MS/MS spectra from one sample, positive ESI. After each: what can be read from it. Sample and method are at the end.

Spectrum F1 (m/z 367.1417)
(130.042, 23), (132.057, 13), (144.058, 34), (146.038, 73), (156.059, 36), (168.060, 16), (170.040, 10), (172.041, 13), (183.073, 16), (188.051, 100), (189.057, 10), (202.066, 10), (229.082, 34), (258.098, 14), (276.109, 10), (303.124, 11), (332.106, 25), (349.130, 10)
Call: Losses from the precursor: CH2O2 + H2O to 303.124. Observed at 0.7 min.

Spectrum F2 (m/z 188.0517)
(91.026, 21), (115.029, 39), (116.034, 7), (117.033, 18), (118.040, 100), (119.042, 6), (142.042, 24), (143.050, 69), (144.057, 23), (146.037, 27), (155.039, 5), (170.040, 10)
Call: Losses from the precursor: H2O to 170.040. Observed at 0.7 min.

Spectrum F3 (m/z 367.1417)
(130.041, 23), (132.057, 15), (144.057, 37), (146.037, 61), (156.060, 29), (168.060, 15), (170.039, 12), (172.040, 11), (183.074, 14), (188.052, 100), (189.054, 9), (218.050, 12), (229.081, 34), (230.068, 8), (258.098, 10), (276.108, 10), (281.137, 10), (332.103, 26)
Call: Losses from the precursor: H2O + NH3 to 332.103. Observed at 0.8 min.

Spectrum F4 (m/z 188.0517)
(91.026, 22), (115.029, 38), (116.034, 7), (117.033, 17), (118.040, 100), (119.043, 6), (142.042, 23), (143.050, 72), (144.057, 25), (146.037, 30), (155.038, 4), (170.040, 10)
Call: Losses from the precursor: H2O to 170.040. Observed at 0.8 min.

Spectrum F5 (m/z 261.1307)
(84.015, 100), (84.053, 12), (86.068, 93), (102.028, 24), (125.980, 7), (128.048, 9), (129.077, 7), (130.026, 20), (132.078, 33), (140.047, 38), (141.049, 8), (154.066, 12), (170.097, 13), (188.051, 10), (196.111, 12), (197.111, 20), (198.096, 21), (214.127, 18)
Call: Not annotated. Observed at 0.8 min.

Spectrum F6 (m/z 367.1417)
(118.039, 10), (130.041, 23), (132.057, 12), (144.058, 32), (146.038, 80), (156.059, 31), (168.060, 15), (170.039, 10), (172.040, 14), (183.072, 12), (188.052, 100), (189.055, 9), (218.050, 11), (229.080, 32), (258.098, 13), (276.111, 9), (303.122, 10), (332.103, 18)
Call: Losses from the precursor: H2O + NH3 to 332.103. Low-mass fragments fit 118.039 C6H4N3+. Observed at 0.8 min.

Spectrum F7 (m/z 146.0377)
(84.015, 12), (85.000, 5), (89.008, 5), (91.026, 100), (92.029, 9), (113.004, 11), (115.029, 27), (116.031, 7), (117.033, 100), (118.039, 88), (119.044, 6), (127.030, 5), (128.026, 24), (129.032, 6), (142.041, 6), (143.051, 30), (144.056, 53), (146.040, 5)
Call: Losses from the precursor: H2O to 128.026. Observed at 0.8 min.

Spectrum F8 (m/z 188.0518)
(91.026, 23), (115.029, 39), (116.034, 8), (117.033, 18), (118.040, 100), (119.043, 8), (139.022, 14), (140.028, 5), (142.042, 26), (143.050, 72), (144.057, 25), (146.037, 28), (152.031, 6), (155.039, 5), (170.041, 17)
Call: Losses from the precursor: H2O to 170.041. Observed at 0.8 min.

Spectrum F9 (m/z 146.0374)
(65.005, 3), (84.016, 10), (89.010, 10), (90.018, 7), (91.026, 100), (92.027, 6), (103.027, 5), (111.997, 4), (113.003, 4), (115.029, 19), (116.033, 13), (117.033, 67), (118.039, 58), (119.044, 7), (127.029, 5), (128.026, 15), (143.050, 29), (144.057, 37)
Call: Losses from the precursor: H2O to 128.026. Observed at 0.9 min.

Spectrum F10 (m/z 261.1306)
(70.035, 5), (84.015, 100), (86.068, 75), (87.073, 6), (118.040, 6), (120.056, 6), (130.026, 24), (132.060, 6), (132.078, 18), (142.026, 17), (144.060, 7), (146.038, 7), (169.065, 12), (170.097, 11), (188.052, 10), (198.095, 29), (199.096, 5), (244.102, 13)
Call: No confident match or formula. Observed at 0.9 min.

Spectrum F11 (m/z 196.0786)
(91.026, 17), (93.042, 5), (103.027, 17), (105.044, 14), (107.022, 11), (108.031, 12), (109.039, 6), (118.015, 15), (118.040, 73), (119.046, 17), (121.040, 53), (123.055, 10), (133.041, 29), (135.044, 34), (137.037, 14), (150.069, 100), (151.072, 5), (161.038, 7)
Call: Not annotated. Observed at 0.9 min.

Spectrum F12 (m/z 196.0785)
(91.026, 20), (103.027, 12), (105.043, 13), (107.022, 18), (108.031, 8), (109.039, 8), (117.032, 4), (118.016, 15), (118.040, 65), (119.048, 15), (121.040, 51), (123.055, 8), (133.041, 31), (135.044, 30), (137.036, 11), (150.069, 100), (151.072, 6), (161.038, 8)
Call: No confident match or formula. Observed at 1.0 min.

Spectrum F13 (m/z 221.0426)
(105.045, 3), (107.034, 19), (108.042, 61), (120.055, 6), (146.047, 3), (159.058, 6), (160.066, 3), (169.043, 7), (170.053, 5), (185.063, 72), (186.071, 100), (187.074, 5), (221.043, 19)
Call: Low-mass fragments fit 107.034 C3H7O4+. Observed at 1.0 min.

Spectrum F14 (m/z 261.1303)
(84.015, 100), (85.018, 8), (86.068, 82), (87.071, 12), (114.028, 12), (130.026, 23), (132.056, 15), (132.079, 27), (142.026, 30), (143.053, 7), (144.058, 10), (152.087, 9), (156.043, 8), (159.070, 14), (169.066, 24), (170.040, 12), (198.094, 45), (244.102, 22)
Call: No confident match or formula. Observed at 1.1 min.

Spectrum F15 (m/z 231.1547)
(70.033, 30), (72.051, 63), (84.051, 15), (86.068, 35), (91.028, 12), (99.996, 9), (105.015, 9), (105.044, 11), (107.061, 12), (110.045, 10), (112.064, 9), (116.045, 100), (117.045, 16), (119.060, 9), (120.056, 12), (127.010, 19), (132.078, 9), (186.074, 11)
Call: Unknown. Observed at 1.3 min.

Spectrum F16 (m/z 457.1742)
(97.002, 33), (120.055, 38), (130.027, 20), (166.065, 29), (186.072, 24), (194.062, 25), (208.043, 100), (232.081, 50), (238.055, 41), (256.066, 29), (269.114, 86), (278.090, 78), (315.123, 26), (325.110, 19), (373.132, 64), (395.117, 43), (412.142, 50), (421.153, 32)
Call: Losses from the precursor: 2 H2O to 421.153. Low-mass fragments fit 120.055 C6H6N3+. Observed at 1.7 min.

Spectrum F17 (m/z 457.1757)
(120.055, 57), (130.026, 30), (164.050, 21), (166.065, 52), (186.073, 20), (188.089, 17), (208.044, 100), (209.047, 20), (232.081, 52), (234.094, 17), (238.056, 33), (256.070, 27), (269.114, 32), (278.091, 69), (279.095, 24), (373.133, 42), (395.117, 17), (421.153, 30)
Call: Losses from the precursor: 2 H2O to 421.153. Low-mass fragments fit 120.055 C6H6N3+. Observed at 1.8 min.

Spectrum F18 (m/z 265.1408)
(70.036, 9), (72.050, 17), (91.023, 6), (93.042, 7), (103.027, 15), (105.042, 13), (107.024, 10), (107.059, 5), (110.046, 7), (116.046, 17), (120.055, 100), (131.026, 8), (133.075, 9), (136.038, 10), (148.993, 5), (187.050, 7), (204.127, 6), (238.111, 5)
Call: Low-mass fragments fit 133.075 C8H9N2+, 120.055 C6H6N3+. Observed at 2.0 min.

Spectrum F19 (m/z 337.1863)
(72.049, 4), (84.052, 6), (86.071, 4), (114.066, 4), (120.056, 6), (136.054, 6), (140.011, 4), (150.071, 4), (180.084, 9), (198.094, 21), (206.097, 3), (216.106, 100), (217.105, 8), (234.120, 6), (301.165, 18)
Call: Losses from the precursor: 2 H2O to 301.165. Low-mass fragments fit 120.056 C6H6N3+. Observed at 2.0 min.

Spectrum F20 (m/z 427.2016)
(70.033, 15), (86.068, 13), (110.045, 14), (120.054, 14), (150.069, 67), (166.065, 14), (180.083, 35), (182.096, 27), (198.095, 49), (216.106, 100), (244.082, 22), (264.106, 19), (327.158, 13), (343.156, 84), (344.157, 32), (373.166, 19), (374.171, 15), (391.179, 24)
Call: Losses from the precursor: 2 H2O to 391.179. Observed at 2.1 min.

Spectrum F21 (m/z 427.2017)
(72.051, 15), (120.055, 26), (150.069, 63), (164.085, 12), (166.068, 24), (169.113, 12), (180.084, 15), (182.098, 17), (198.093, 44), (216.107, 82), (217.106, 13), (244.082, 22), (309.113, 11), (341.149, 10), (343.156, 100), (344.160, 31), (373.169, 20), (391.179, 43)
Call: Losses from the precursor: 2 H2O to 391.179, 3 H2O to 373.169. Low-mass fragments fit 120.055 C6H6N3+. Observed at 2.1 min.

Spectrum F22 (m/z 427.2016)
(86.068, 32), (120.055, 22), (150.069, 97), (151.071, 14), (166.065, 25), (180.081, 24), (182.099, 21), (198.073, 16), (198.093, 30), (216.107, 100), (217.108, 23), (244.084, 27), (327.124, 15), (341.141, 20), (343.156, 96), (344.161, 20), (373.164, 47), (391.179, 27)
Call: Losses from the precursor: 2 H2O to 391.179. Low-mass fragments fit 120.055 C6H6N3+. Observed at 2.2 min.

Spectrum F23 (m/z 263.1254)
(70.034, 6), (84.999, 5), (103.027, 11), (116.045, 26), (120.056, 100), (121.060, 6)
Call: Unassigned. Observed at 2.3 min.

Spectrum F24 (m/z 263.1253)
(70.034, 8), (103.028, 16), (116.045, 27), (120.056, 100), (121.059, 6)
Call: Unassigned. Observed at 2.3 min.

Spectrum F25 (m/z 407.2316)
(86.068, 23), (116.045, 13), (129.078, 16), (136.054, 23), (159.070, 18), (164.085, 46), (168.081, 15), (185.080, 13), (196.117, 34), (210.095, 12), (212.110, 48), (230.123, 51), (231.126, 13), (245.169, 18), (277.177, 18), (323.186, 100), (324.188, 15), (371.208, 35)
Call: Losses from the precursor: 2 H2O to 371.208. Observed at 2.3 min.

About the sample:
Study organism: Several mushrooms species
Instrument: impact HD
Material: mushroom fruiting body tissue
Setting: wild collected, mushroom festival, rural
Extract: methanol
Data set: Mount Pisgah Mushrooms 2019 Samples
